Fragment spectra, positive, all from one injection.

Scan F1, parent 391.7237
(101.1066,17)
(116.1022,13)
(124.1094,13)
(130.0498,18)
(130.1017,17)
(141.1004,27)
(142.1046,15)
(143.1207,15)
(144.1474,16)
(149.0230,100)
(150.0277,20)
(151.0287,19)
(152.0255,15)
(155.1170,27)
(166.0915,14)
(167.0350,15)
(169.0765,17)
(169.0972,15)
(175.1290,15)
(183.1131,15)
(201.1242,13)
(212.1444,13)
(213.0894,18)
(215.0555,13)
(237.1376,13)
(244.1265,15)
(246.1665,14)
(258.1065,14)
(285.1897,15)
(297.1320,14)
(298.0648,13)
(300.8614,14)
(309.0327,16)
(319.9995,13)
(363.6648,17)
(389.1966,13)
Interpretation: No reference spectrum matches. No confident formula. Fragments with one fitting formula: 130.0498 C5H8NO3+, 101.1066 C5H13N2+. RT = 3.3 min

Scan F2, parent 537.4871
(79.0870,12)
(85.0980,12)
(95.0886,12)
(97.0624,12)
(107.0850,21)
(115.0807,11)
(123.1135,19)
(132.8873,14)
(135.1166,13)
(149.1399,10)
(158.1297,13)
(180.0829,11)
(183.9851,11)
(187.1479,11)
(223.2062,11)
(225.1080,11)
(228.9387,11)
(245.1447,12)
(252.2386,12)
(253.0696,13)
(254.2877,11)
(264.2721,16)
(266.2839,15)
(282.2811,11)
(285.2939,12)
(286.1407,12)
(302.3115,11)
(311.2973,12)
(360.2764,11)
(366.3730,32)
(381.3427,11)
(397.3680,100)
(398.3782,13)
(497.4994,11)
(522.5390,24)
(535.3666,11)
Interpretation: Best ion formula, uncertain: C34H65O4+. Much of the strong signal is not assigned to this ion. RT = 8.8 min

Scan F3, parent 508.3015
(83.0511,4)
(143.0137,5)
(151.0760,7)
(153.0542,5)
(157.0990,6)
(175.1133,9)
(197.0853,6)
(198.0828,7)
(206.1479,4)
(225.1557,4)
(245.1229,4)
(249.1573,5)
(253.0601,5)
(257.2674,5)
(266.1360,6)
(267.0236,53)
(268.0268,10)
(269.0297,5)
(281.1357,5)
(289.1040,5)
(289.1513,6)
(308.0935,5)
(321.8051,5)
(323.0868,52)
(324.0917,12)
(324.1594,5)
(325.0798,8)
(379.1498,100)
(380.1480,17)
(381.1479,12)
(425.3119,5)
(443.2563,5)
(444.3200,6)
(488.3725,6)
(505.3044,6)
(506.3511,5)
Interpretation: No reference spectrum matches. Tentative formulas, best first: C26H42N3O7+ (score 0.09, explains 69%). RT = 8.9 min

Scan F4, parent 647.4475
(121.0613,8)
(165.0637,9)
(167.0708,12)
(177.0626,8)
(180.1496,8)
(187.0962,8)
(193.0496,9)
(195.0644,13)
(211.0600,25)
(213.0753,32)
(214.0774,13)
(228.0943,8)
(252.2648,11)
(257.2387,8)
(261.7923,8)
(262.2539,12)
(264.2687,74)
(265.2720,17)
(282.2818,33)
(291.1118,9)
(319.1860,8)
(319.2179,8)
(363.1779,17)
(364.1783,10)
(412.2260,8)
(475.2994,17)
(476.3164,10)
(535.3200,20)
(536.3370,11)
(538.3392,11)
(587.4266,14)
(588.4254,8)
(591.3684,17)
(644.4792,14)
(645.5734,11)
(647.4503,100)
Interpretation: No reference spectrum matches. No confident formula. Precursor loses C2H4O2 to 587.4266. RT = 11.3 min

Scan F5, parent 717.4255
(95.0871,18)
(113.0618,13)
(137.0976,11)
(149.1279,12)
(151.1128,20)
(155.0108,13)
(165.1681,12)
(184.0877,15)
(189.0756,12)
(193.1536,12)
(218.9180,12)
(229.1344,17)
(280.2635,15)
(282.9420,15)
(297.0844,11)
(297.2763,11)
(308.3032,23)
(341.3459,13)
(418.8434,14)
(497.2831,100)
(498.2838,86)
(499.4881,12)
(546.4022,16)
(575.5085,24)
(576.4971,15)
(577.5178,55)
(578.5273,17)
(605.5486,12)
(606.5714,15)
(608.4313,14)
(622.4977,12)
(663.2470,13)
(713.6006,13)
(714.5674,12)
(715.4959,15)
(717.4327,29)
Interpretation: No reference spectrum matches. No confident formula. Fragments with one fitting formula: 151.1128 C10H15O+, 149.1279 C6H17N2O2+. RT = 12.0 min

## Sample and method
Organism listed for the study: Homo sapiens
Instrument: maXis
Preparation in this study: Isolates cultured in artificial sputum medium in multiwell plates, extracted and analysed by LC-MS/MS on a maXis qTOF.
Material: culture
Medium: artificial sputum medium
Title: CF Strains ASM Media
Accession: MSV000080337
